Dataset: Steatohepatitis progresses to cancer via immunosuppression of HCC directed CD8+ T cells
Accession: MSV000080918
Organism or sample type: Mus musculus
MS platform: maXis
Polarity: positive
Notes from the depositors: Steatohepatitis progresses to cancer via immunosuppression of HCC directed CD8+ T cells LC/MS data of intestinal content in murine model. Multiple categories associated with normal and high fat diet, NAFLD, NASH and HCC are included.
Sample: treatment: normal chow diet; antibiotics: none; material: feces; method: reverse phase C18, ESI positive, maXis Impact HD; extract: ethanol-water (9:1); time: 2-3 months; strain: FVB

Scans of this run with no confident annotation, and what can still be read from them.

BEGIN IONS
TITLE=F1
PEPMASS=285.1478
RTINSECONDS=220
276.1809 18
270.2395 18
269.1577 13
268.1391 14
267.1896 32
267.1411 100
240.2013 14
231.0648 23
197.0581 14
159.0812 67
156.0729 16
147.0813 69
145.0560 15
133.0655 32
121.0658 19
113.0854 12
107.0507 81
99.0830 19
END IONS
Ion formula C18H21O3+; adduct and structure open. Much of the strong signal is not assigned to this ion.

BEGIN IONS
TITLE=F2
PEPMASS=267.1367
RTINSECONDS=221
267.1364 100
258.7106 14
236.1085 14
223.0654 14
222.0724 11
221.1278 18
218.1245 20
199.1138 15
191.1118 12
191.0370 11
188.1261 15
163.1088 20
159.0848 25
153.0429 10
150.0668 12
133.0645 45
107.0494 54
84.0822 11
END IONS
Small ions: 107.0494 C7H7O+.

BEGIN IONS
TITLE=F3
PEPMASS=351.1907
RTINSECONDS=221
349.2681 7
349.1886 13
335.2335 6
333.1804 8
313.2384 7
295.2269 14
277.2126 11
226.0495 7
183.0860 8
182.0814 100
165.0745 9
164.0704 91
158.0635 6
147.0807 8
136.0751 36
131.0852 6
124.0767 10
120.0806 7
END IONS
C18H27N2O5+; most likely C18H26N2O5 as [M+H]+. No structure assigned.
Peak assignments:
  120.0806 C8H10N+
  131.0852 C10H11+
  136.0751 C8H10NO+
  147.0807 C10H11O+
  164.0704 C9H10NO2+
  182.0814 C9H12NO3+
  333.1804 C18H25N2O4+

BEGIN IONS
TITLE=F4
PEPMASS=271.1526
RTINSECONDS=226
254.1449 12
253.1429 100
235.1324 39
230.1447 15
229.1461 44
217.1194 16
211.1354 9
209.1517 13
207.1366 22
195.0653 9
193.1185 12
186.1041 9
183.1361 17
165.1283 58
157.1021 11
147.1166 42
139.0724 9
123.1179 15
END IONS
Ion formula probably C14H23O5+. A better scan would help confirm this.
Peak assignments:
  147.1166 C11H15+
  157.1021 C12H13+
  165.1283 C11H17O+
  235.1324 C14H19O3+
  253.1429 C14H21O4+

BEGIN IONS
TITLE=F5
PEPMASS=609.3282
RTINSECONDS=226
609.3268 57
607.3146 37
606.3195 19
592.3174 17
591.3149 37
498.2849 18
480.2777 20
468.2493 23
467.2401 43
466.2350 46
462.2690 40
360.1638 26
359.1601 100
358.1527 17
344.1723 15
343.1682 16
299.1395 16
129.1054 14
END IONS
C33H45N4O7+; most likely C33H44N4O7 as [M+H]+. No structure assigned. A better scan would help confirm this.
Peak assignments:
  299.1395 C17H19N2O3+
  343.1682 C24H23O2+
  344.1723 C19H24N2O4+•
  358.1527 C19H22N2O5+•
  359.1601 C19H23N2O5+
  467.2401 C26H33N3O5+•
  468.2493 C26H34N3O5+
  480.2777 C32H36N2O2+•
  498.2849 C29H40NO6+
  591.3149 C33H43N4O6+
  609.3268 precursor

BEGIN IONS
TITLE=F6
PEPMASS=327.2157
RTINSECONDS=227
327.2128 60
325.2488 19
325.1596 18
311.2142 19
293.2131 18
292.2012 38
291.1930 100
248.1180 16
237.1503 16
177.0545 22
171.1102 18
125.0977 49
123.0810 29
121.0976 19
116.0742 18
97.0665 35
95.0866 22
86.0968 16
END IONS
Small ions: 123.0810 C8H11O+, 86.0968 C5H12N+.

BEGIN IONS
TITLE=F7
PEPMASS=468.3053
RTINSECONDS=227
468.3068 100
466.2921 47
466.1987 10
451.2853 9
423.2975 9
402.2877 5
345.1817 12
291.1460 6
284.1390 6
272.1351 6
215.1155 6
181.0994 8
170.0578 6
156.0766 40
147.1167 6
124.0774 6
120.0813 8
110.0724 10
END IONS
Ion formula probably C24H42N3O6+. A better scan would help confirm this.

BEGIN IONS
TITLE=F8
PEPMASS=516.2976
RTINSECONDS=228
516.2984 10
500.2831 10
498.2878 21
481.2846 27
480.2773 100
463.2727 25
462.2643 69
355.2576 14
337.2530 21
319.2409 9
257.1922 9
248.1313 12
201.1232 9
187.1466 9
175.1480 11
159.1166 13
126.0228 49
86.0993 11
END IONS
Tentatively taurohyocholic acid, CC(CCC(=O)NCCS(=O)(=O)O)C1CCC2C3C(O)C(O)C4CC(O)CCC4(C)C3CCC12C (C26H45NO7S, [M+H]+).
Peak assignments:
  126.0228 C2H8NO3S+
  159.1166 C12H15+
  175.1480 C13H19+
  248.1313 C11H22NO3S+
  257.1922 C15H29OS+
  319.2409 C24H31+
  337.2530 C24H33O+
  463.2727 C23H43O7S+
  480.2773 C26H42NO5S+
  481.2846 C26H43NO5S+•
  498.2878 C26H44NO6S+
  516.2984 precursor
Ranked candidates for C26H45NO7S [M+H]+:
  0.54 taurohyocholic acid, CC(CCC(=O)NCCS(=O)(=O)O)C1CCC2C3C(O)C(O)C4CC(O)CCC4(C)C3CCC12C
  0.07 CC(CCC(=O)NCCS(=O)(=O)O)C1CCC2C3CC(O)C4CC(O)CCC4(C)C3CC(O)C12C
  0.05 CC(CCC(=O)NCCS(=O)(=O)O)C1CCC2C3(O)CCC4CC(O)CCC4(C)C3CC(O)C12C
  0.34 something else
